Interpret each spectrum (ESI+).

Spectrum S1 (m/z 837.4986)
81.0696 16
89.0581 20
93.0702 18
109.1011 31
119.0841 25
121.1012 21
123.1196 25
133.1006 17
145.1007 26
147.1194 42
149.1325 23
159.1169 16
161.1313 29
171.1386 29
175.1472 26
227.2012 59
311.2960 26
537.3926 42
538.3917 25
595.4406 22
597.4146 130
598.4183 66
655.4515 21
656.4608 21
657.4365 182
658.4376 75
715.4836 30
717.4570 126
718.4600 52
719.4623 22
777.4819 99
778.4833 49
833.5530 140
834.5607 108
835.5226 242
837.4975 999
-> Mass differences fit C6H12O6 to 657.4365. Fragments with one fitting formula: 171.1386 C10H19O2+, 159.1169 C12H15+, 149.1325 C11H17+, 121.1012 C9H13+, 109.1011 C8H13+, 93.0702 C7H9+, 81.0696 C6H9+. Formula: undetermined. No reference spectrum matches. Eluted at 426 s.

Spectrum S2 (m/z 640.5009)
89.0594 50 C4H9O2+
123.1168 24
133.0859 60 C6H13O3+
177.1111 40
283.2646 23
297.2794 999 C19H37O2+
298.2839 185
299.2857 26
311.2954 24
343.3377 23
577.3740 25
623.4767 104 C33H67O10+ loss of NH3
624.4748 27
637.3923 170
638.3927 55
640.4989 107 C33H70NO10+ precursor
-> Likely formula C33H66O10 ([M+NH4]+, ion C33H70NO10+). Class: Fatty Acyls. Eluted at 433 s.
Candidates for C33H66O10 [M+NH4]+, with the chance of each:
  CCCCCCCCCCCCCCCCC(=O)OCCOCCOCCOCCOCCOCCOCCOCCO (in silico) (0.20)
  something else (0.80)

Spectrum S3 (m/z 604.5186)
83.0830 34
98.9839 204
117.0898 26
180.9790 36
194.9961 49
195.9959 33
199.1737 102
200.1654 57 C11H22NO2+
213.0098 75
225.1796 29
227.2020 999 C14H27O2+
228.1614 29
228.2053 170
255.2323 934 C16H31O2+
256.2338 246
267.1790 30
280.2975 29
283.2674 102
285.1946 21
305.1800 25
305.7806 33
523.4233 30
583.6190 34
601.4959 53
604.5146 54 C34H70NO7+ precursor
-> Best ion formula, uncertain: C34H70NO7+. This ion alone may not settle the call. Eluted at 554 s.

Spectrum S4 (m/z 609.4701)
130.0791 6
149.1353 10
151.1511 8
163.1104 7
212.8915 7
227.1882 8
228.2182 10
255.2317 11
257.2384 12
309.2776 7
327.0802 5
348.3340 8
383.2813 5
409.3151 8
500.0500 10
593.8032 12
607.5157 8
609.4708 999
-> Best ion formula, uncertain: C34H66NaO7+. This ion alone may not settle the call. Eluted at 556 s.

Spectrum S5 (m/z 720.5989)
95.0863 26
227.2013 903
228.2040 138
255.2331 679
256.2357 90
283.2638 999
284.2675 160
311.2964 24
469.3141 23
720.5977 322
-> Tentative formulas, best first: C40H82NO9+ (score 0.71, explains 60%). If C40H82NO9+: main product ions: 283.2638 C18H35O2+, 255.2331 C16H31O2+, 227.2013 C14H27O2+. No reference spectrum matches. Eluted at 573 s.

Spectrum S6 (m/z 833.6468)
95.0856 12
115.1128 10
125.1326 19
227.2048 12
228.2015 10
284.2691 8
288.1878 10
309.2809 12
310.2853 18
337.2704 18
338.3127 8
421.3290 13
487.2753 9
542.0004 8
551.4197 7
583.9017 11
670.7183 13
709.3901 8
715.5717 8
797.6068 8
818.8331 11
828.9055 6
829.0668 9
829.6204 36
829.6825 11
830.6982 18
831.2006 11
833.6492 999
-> Fragments with one fitting formula: 125.1326 C9H17+, 95.0856 C7H11+. Formula: undetermined. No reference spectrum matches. Eluted at 582 s.

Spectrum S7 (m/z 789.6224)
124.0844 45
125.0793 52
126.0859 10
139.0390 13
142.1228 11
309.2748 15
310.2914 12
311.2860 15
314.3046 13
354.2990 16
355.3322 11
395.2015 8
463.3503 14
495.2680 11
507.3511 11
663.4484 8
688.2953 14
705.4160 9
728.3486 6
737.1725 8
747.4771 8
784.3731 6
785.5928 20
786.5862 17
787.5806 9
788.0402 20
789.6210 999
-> Fragments with one fitting formula: 142.1228 C8H16NO+, 139.0390 C7H7O3+. Formula: undetermined. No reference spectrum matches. Eluted at 588 s.

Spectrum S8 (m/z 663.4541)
132.0913 42
152.0578 33
153.0709 45 C12H9+
201.1271 39
233.0393 70
250.9769 57
251.0464 220
269.0541 43
284.2617 28
307.1112 88 C16H20O4P+
327.0788 419 C18H16O4P+
328.0872 84
329.0880 28
363.1635 32
382.9518 39
383.1419 312 C22H24O4P+
384.1455 80
401.1377 43
434.8243 50
439.2040 999 C26H32O4P+
440.2127 314 C26H33O4P+•
441.2051 42
442.1861 31
478.2009 28
492.7144 33
495.2667 621 C30H40O4P+ loss of C12H24
496.2752 318 C30H41O4P+•
498.4111 28
551.3298 251 C34H48O4P+ loss of C8H16
552.3278 76
606.9841 38
607.3876 770
608.2577 42
608.3990 196 C38H57O4P+•
661.5474 33
663.4551 915 C42H64O4P+ precursor
-> [M+H]+ of C42H63O4P, probably Tris(2,4-di-tert-butylphenyl)phosphate, CC(C)(C)c1ccc(OP(=O)(Oc2ccc(C(C)(C)C)cc2C(C)(C)C)Oc2ccc(C(C)(C)C)cc2C(C)(C)C)c(C(C)(C)C)c1. Class: Organic phosphoric acids and derivatives. Eluted at 588 s.
Candidates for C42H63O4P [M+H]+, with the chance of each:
  Tris(2,4-di-tert-butylphenyl)phosphate, CC(C)(C)c1ccc(OP(=O)(Oc2ccc(C(C)(C)C)cc2C(C)(C)C)Oc2ccc(C(C)(C)C)cc2C(C)(C)C)c(C(C)(C)C)c1 (0.80)
  something else (0.20)

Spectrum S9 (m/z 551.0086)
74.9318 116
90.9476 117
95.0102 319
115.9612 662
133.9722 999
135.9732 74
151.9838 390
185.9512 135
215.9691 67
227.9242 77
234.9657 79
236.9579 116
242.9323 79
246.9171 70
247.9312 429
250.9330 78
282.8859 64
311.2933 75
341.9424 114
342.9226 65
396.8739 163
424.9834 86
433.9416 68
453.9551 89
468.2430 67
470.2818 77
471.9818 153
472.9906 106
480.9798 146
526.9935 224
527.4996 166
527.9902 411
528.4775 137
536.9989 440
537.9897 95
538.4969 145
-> Likely inorganic or metal-containing ion. Eluted at 609 s.

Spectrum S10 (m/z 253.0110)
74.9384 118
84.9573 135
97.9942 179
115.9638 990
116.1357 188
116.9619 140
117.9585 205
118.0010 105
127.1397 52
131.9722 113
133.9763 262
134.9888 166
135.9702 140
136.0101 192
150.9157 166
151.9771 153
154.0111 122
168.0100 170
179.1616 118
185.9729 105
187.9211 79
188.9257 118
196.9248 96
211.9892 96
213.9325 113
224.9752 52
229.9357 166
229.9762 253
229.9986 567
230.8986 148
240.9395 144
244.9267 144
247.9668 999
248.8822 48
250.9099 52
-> Likely inorganic or metal-containing ion. Eluted at 611 s.

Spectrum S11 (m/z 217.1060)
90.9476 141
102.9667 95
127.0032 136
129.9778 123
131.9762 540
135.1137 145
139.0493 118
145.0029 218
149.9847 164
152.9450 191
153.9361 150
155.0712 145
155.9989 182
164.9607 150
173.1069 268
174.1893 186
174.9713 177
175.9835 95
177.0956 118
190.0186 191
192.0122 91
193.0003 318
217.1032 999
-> Fragments with one fitting formula: 155.0712 C8H11O3+, 135.1137 C5H15N2O2+. Formula: undetermined. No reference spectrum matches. Eluted at 630 s.

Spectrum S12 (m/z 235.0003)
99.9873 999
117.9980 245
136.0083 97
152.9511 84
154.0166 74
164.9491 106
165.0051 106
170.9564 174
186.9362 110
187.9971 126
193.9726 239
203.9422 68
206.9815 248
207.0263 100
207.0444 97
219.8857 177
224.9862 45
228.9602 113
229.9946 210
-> Likely inorganic or metal-containing ion. Eluted at 758 s.

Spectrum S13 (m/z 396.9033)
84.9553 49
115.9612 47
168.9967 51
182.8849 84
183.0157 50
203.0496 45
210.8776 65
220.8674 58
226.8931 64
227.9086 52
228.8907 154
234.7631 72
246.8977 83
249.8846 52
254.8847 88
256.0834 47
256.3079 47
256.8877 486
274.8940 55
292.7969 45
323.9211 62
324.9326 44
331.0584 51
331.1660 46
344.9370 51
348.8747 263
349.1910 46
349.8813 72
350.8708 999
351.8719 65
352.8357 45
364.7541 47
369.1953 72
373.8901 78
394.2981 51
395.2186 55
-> Likely inorganic or metal-containing ion. Eluted at 759 s.

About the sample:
Sample origin: Homo sapiens
Instrument: maXis
Material: feces (swab extract)
Extract: 90% ethanol
Study: AMG 500 09202016
MassIVE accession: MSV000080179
